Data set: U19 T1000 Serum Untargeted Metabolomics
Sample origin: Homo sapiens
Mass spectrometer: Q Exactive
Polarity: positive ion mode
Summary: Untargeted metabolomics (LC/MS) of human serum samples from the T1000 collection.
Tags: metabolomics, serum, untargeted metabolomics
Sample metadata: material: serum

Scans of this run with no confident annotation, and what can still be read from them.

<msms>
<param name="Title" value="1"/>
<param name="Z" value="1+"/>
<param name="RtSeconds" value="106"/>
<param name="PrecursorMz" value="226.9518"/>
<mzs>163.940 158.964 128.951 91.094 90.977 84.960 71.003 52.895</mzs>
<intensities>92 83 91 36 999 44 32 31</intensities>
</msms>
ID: Likely inorganic or metal-containing ion. Estimated probability 0.80.

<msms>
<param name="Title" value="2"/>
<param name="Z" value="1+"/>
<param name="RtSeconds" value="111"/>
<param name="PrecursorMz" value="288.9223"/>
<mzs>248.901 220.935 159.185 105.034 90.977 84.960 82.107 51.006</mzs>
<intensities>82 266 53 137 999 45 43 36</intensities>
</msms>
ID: Likely inorganic or metal-containing ion. Estimated probability 0.80.

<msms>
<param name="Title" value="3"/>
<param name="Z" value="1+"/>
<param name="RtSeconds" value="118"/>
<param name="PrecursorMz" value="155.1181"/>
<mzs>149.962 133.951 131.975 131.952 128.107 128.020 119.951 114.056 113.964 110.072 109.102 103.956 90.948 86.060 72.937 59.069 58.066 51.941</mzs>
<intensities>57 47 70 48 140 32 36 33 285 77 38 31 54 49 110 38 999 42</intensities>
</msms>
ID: C8H15N2O+; most likely C8H14N2O as [M+H]+. No structure assigned. Estimated probability 0.79.
Annotated peaks: 58.066 C3H8N+ loss of C5H7NO | 86.060 C4H8NO+ loss of C4H7N | 128.107 C7H14NO+ loss of HCN
Chance of each structure for C8H14N2O [M+H]+: 9% N-(2-cyanopropan-2-yl)-2-methylpropanamide, CC(C)C(=O)NC(C)(C)C#N | 7% N-(1-cyanopropyl)butanamide, CCCC(=O)NC(C#N)CC | 6% N-(1-cyanopropyl)-2-methylpropanamide, CCC(C#N)NC(=O)C(C)C | 78% not listed

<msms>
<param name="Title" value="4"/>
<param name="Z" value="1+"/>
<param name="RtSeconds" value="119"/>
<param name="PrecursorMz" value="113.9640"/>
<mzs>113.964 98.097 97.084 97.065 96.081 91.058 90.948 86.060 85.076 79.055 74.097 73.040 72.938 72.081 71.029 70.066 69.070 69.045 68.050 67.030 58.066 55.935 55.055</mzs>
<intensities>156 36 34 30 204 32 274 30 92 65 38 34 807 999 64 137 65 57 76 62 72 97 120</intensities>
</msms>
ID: Probably not a sample metabolite as such: iron adduct ion, FeC2H4NO+. A better scan would help confirm this. Estimated probability 0.95.

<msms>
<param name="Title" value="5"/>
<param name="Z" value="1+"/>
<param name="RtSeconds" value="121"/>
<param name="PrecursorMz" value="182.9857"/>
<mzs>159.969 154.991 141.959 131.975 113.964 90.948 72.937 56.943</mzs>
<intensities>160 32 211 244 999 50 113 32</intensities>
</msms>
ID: Likely inorganic or metal-containing ion. Estimated probability 0.80.

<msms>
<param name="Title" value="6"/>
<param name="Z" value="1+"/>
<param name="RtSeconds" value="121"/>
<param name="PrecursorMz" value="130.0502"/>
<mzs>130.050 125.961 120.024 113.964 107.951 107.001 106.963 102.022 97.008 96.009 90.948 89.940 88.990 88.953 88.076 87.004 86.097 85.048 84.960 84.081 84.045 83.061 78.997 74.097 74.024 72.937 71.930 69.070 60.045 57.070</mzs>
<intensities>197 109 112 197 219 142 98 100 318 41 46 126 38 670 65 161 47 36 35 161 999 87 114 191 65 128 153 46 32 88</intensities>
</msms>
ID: Composition C5H8NO3+; not identified further. May be an in-source fragment. Much of the strong signal is not assigned to this ion.

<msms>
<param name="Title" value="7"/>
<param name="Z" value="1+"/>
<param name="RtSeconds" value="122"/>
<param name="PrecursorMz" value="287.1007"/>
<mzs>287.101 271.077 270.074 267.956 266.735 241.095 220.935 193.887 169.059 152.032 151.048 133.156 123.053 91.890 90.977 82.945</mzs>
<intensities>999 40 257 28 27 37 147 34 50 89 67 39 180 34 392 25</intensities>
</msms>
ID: [M+Na]+ of C13H16N2O4: Phenylacetylglutamine, NC(=O)CCC(NC(=O)Cc1ccccc1)C(=O)O. Likely class: Carboxylic acids and derivatives. Estimated probability 0.93.
Annotated peaks: 123.053 C4H8N2NaO+ | 151.048 C5H8N2NaO2+ | 152.032 C5H7NNaO3+ | 169.059 C5H10N2NaO3+ | 241.095 C12H14N2NaO2+ loss of CH2O2 | 270.074 C13H13NNaO4+ loss of NH3 | 287.101 C13H16N2NaO4+ (precursor)
Chance of each structure for C13H16N2O4 [M+Na]+: 93% Phenylacetylglutamine, NC(=O)CCC(NC(=O)Cc1ccccc1)C(=O)O | 7% not listed

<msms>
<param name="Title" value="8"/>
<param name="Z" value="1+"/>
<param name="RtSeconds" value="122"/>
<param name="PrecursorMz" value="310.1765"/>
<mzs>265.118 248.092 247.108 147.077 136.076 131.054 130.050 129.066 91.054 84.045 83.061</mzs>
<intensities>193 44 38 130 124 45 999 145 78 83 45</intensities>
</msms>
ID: Ion formula probably C15H24N3O4+. Estimated probability 0.89.
Annotated peaks: 83.061 C4H7N2+ | 84.045 C4H6NO+ | 91.054 C7H7+ | 129.066 C5H9N2O2+ | 130.050 C5H8NO3+ | 136.076 C8H10NO+ | 147.077 C5H11N2O3+ | 265.118 C13H17N2O4+ loss of C2H7N

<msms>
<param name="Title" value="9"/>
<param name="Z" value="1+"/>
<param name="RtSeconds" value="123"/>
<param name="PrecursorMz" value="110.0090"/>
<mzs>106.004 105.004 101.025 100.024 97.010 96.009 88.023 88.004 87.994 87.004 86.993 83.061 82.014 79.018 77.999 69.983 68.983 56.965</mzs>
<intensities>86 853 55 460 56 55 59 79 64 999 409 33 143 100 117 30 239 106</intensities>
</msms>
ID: Probably not a sample metabolite as such: magnesium adduct ion, MgC3H4NO2+. Estimated probability 0.96.

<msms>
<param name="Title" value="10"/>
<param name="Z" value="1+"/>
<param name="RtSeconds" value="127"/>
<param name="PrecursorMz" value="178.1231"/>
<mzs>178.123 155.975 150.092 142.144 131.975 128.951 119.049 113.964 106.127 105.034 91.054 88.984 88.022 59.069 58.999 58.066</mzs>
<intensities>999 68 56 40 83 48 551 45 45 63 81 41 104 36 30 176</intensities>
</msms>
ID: Composition C11H16NO+; not identified further. A better scan would help confirm this. Estimated probability 0.98.
Annotated peaks: 58.066 C3H8N+ | 91.054 C7H7+ loss of C4H9NO | 105.034 C7H5O+ loss of C4H11N | 119.049 C8H7O+ loss of C3H9N | 150.092 C9H12NO+ loss of C2H4 | 178.123 C11H16NO+ (precursor)
Chance of each structure for C11H16NO [M]+: 30% trimethyl(phenacyl)azanium, C[N+](C)(C)CC(=O)c1ccccc1 | 70% not listed

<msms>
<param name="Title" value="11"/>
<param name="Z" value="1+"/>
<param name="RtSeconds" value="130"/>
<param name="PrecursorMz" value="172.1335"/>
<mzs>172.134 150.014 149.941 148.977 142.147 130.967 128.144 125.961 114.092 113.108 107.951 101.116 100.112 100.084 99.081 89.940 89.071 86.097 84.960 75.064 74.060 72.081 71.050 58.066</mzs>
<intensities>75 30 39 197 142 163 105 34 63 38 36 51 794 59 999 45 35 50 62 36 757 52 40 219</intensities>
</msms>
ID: C9H18NO2+; most likely C9H17NO2 as [M+H]+. No structure assigned. Estimated probability 0.86.
Annotated peaks: 58.066 C3H8N+ | 71.050 C4H7O+ | 72.081 C4H10N+ | 74.060 C3H8NO+ loss of C6H10O | 86.097 C5H12N+ loss of C4H6O2 | 99.081 C6H11O+ loss of C3H7NO | 100.112 C6H14N+ loss of C3H4O2 | 114.092 C6H12NO+ loss of C3H6O | 128.144 C8H18N+ loss of CO2 | 172.134 C9H18NO2+ (precursor)

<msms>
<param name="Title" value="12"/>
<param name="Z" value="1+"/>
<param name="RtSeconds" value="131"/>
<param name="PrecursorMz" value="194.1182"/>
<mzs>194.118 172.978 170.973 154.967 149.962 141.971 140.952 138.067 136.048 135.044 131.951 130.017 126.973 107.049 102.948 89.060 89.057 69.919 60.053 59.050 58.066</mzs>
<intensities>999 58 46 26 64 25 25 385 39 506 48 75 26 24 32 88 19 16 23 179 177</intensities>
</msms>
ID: C11H16NO2+; most likely C11H15NO2 as [M+H]+. No structure assigned. Estimated probability 0.88.
Annotated peaks: 58.066 C3H8N+ | 59.050 C3H7O+ | 107.049 C7H7O+ loss of C4H9NO | 135.044 C8H7O2+ loss of C3H9N | 194.118 C11H16NO2+ (precursor)
Chance of each structure for C11H15NO2 [M+H]+: 7% Butyl 4-aminobenzoate, CCCCOC(=O)c1ccc(N)cc1 | 3% CNC(C)Cc1cccc(C(=O)O)c1 (in silico) | 90% not listed

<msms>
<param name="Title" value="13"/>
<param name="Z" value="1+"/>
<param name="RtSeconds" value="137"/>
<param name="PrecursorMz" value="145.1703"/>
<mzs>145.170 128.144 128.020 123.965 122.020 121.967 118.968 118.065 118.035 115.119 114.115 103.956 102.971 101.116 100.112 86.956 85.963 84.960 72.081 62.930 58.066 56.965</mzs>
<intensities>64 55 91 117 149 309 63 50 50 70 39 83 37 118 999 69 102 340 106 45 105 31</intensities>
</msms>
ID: C8H21N2+; most likely C8H20N2 as [M+H]+. No structure assigned. Estimated probability 0.88.
Annotated peaks: 58.066 C3H8N+ loss of C5H13N | 72.081 C4H10N+ loss of C4H11N | 100.112 C6H14N+ loss of C2H7N | 128.144 C8H18N+ loss of NH3 | 145.170 C8H21N2+ (precursor)
Chance of each structure for C8H20N2 [M+H]+: 15% N,N'-diethylbutane-1,4-diamine, CCNCCCCNCC | 85% not listed

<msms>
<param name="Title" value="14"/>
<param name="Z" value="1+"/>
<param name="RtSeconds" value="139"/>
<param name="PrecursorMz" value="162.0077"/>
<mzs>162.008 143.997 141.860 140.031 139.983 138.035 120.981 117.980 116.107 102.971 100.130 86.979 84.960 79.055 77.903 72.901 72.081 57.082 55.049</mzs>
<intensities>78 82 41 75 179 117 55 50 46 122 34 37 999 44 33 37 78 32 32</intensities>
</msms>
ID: Likely inorganic or metal-containing ion. Estimated probability 0.80.

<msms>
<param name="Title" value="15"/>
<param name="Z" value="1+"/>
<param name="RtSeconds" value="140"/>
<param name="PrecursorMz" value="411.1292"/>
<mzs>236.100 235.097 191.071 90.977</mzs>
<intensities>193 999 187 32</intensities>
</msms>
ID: Ion formula probably C19H23O10+. Estimated probability 0.84.
Annotated peaks: 191.071 C11H11O3+ | 235.097 C13H15O4+
